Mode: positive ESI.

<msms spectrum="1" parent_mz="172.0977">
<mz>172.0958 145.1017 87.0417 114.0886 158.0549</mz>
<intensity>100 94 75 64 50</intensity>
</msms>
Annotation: Tentative composition C8H14NO3+. This scan alone may not settle the call. It comes off at 526 s.

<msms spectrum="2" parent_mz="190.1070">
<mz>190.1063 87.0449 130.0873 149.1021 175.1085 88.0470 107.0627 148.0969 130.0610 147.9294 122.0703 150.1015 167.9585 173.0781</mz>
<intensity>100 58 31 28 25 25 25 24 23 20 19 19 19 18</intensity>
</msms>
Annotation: Tentative composition C8H16NO4+. It comes off at 526 s.

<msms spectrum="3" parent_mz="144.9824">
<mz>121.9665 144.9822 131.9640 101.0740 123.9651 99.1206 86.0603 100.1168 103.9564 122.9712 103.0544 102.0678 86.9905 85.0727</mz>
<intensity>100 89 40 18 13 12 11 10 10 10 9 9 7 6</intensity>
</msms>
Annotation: Reads as inorganic or metal-containing ion. (p = 0.80). It comes off at 531 s.

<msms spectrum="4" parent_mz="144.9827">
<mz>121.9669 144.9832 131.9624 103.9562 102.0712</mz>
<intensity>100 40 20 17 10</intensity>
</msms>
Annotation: Probably not a sample metabolite as such: iron adduct ion, FeC3H7NO2+. (p = 0.95). It comes off at 533 s.

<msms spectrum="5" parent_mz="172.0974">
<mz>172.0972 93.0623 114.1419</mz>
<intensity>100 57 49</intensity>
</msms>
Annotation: The ion is C8H14NO3+. This scan alone may not settle the call. It comes off at 544 s.

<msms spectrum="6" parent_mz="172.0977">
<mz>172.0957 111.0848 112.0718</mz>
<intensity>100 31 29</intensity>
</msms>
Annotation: The ion is C8H14NO3+. This scan alone may not settle the call. It comes off at 545 s.

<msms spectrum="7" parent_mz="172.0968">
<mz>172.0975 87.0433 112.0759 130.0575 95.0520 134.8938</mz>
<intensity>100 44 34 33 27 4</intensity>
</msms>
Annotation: Likely formula C8H13NO3 ([M+H]+, ion C8H14NO3+). (p = 0.75). It comes off at 547 s.
Chance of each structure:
- 0.09 [(3S,4R)-4-methyl-6-oxopiperidin-3-yl] acetate, CC(=O)OC1CNC(=O)CC1C as [M+H]+
- 0.07 N-(3,6-dihydroxy-2-methyloxan-4-yl)acetamide, CC(=O)NC1CC(O)OC(C)C1O as [M+H-H2O]+
- 0.05 Pestalotiopamide A, CC(=O)OCCC(C)=CC(N)=O as [M+H]+
- 0.79 other
Annotated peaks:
- 87.0433 = C4H7O2+ (loss of C4H7NO)
- 112.0759 = C6H10NO+ (loss of C2H4O2)
- 172.0975 = C8H14NO3+ precursor

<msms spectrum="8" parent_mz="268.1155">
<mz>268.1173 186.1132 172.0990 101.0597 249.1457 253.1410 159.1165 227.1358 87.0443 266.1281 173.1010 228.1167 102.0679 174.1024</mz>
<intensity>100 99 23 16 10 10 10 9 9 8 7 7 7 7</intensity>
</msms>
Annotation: Likely formula C11H19NO5 ([M+Na]+, ion C11H19NNaO5+). This scan alone may not settle the call. (p = 0.84). It comes off at 554 s.
Chance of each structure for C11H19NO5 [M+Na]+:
- 0.09 CCC(=O)OCCN(CCOC(C)=O)C(C)=O (in silico)
- 0.08 2-[formyl(2-propanoyloxyethyl)amino]ethyl propanoate, CCC(=O)OCCN(C=O)CCOC(=O)CC
- 0.83 other
Annotated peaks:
- 87.0443 = C4H7O2+ (loss of C7H12NNaO3)
- 101.0597 = C5H9O2+ (loss of C6H10NNaO3)
- 186.1132 = C9H16NO3+ (loss of C2H3NaO2)
- 268.1173 = C11H19NNaO5+ precursor

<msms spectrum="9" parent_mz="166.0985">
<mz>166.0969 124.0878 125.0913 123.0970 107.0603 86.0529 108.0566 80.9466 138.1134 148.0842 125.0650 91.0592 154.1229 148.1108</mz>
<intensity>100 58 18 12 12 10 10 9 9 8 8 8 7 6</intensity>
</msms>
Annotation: Tentative composition C8H12N3O+. It comes off at 555 s.

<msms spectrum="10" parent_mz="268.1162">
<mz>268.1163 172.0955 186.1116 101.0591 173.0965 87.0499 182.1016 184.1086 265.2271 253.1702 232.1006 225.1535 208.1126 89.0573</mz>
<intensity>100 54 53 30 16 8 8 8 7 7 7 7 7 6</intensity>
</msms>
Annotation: Ranked ion formulas (unconfirmed): C13H18NO5+ (score 0.14, explains 50%). It comes off at 556 s.

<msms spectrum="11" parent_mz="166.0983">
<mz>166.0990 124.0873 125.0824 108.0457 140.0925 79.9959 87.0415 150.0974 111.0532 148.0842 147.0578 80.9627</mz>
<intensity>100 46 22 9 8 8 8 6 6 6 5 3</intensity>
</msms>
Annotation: Tentative composition C8H12N3O+. This scan alone may not settle the call. (p = 0.73). It comes off at 556 s.
Chance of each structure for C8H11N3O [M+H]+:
- 0.22 N-(4,6-dimethylpyrimidin-2-yl)acetamide, CC(=O)Nc1nc(C)cc(C)n1
- 0.03 N-(2,4-diaminophenyl)acetamide, CC(=O)Nc1ccc(N)cc1N
- 0.75 other
Annotated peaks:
- 108.0457 = C6H6NO+ (loss of C2H6N2)
- 124.0873 = C6H10N3+ (loss of C2H2O)
- 166.0990 = C8H12N3O+ precursor

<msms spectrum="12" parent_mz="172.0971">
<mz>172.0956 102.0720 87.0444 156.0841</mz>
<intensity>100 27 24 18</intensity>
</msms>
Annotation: Tentative composition C8H14NO3+. This scan alone may not settle the call. It comes off at 559 s.

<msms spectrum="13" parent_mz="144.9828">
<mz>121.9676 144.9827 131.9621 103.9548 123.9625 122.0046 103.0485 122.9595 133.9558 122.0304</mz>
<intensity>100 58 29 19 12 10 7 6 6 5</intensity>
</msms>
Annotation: Reads as inorganic or metal-containing ion. (p = 0.80). It comes off at 564 s.

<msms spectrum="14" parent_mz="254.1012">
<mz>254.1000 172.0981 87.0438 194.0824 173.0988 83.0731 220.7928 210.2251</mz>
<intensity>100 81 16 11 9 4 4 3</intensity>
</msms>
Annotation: Tentatively 2-[acetyl(2-acetyloxyethyl)amino]ethyl acetate, CC(=O)OCCN(CCOC(C)=O)C(C)=O (C10H17NO5, [M+Na]+). (p = 0.60). It comes off at 578 s.
Chance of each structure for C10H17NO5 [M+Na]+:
- 0.60 2-[acetyl(2-acetyloxyethyl)amino]ethyl acetate, CC(=O)OCCN(CCOC(C)=O)C(C)=O
- 0.40 other
Annotated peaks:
- 87.0438 = C4H7O2+ (loss of C6H10NNaO3)
- 172.0981 = C8H14NO3+ (loss of C2H3NaO2)
- 194.0824 = C10H12NO3+ (loss of H5NaO2)
- 254.1000 = C10H17NNaO5+ precursor

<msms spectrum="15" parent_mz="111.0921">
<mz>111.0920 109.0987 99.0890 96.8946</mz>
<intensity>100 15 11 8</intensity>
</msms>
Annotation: Tentative composition C6H11N2+. This scan alone may not settle the call. It comes off at 582 s.

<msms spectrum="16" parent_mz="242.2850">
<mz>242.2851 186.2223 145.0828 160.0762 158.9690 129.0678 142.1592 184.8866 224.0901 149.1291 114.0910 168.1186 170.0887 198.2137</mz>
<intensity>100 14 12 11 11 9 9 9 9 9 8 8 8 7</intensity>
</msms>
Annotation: The ion is C16H36N+. It comes off at 594 s.

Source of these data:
Source: Homo sapiens
Mass spectrometer: maXis (Bruker Daltonics maXis series)
Preparation in this study: Stool swab extraction in 96-well plates; C18 reversed-phase LC-MS/MS, positive mode, maXis QTOF.
This injection: material: human stool
Study: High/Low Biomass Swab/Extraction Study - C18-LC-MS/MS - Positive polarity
